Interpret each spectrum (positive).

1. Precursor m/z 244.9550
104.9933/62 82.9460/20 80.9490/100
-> Likely inorganic or metal-containing ion. Estimated probability 0.80. Eluted at 1.2 min.

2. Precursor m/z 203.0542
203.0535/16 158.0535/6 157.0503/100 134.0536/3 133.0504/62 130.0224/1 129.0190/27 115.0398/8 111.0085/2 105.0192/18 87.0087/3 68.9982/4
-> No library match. No confident formula. Low-mass fragments fit 115.0398 C5H7O3+, 105.0192 C3H5O4+. Eluted at 1.3 min.

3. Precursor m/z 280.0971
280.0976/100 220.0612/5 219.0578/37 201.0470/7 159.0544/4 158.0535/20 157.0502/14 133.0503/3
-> Ion formula probably C18H16OP+. What was isolated is the M+1 isotope of that ion. Eluted at 0.4 min.

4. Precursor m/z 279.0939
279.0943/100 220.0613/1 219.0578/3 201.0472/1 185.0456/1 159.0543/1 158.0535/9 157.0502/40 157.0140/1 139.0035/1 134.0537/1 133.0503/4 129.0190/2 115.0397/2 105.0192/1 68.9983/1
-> Ion formula probably C18H16OP+. Eluted at 0.4 min.

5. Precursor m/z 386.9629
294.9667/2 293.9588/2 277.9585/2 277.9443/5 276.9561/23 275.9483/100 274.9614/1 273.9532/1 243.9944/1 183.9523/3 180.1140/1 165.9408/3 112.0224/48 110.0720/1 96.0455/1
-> Likely inorganic or metal-containing ion. Estimated probability 0.80. Eluted at 1.5 min.

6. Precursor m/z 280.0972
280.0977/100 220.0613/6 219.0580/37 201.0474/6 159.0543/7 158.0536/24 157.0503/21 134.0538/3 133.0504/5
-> Ion formula probably C18H16OP+. What was isolated is the M+1 isotope of that ion. Eluted at 1.3 min.

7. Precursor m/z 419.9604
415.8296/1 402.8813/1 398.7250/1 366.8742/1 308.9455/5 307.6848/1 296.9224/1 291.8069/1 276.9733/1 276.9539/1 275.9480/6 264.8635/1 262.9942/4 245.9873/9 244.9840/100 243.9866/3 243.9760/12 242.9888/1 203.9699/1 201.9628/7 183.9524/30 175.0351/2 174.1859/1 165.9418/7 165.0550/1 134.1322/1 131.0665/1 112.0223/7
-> Likely inorganic or metal-containing ion. Estimated probability 0.80. Eluted at 1.5 min.

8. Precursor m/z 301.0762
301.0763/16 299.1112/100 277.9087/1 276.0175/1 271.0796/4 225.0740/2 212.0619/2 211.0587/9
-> Ion formula probably C18H15NaOP+. Another ion of the same compound would help confirm this. Some main peaks are unassigned, so the spectrum may be mixed. Eluted at 1.5 min.

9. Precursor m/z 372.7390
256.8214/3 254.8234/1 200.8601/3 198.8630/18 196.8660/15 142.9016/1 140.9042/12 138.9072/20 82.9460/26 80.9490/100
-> Likely inorganic or metal-containing ion. Estimated probability 0.80. Eluted at 1.2 min.

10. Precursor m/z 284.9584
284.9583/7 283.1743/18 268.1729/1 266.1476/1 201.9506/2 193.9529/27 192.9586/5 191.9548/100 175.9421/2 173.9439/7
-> Likely inorganic or metal-containing ion. Estimated probability 0.80. Eluted at 1.5 min.

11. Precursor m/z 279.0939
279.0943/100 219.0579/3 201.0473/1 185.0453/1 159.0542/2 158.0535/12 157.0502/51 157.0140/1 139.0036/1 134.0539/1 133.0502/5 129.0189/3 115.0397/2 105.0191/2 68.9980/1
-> Ion formula probably C18H16OP+. Eluted at 1.2 min.

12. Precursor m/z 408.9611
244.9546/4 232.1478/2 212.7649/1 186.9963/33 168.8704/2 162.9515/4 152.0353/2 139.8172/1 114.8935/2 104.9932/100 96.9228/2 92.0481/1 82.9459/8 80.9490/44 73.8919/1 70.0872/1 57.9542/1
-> Probably not a sample metabolite as such: salt cluster ion, C8H12O8ClNa6+. Estimated probability 0.95. Eluted at 1.2 min.

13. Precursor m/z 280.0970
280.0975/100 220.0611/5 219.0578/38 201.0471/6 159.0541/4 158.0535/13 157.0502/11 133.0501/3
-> Ion formula probably C18H16OP+. What was isolated is the M+1 isotope of that ion. Eluted at 0.0 min.

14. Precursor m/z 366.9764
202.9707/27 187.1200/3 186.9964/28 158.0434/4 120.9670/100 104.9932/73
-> Probably not a sample metabolite as such: salt cluster ion, C6H12O10PNa4+. Estimated probability 0.93. Eluted at 1.3 min.

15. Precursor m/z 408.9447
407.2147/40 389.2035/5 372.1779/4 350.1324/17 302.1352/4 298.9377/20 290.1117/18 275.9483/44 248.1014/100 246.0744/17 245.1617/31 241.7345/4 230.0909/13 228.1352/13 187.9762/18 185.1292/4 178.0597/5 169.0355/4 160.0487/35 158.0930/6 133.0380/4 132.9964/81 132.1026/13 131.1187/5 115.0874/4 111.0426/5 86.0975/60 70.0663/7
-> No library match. No confident formula. Low-mass fragments fit 158.0930 C6H12N3O2+, 132.1026 C6H14NO2+, 131.1187 C6H15N2O+. Eluted at 1.5 min.

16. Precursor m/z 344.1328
344.1324/26[C13H23NNaO8+ precursor] 328.0039/5 321.7358/5 313.3358/4 296.0321/4 295.0241/5 281.8694/5 235.0005/17 198.9429/4 187.0336/9 183.0831/5 182.0797/100[C7H13NNaO3+] 129.0707/4[C10H9+] 125.0563/4 109.0996/4 106.9110/5 50.9592/4
-> Ion formula probably C13H23NNaO8+. Estimated probability 0.54. Eluted at 1.5 min.

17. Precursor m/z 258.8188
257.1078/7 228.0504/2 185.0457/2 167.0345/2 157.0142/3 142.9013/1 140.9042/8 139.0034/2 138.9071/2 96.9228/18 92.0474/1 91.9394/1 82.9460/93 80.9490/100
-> Likely inorganic or metal-containing ion. Estimated probability 0.80. Eluted at 1.2 min.

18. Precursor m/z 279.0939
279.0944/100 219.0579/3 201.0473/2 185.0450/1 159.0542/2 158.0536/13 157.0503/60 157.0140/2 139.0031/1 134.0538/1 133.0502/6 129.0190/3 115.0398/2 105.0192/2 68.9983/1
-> Ion formula probably C18H16OP+. Eluted at 1.9 min.

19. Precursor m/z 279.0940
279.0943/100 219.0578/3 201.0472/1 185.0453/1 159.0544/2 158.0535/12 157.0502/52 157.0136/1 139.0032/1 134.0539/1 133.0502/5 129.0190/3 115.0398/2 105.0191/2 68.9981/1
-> Ion formula probably C18H16OP+. Eluted at 0.8 min.

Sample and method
Source: Homo sapiens
Instrument: Q Exactive
Material: cultured cells
Title: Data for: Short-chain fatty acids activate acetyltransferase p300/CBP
